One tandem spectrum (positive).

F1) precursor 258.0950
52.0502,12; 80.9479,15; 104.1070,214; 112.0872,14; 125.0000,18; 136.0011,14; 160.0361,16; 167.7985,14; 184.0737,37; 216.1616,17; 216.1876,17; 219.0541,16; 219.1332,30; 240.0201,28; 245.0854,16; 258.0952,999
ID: Best ion formula, uncertain: C9H17NNaO6+. Another ion of the same compound would help confirm this. (p = 0.88). Eluted at 202 s.
Peaks:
- m/z 104.1070 C5H14NO+
- m/z 184.0737 C9H12O4+•
- m/z 258.0952 C9H17NNaO6+ (precursor)

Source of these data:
Source given for the study: environmental samples
Run details: extract: PPL solid-phase extraction; method: laboratory 24; material: algae extract 5% in marine DOM
Dataset: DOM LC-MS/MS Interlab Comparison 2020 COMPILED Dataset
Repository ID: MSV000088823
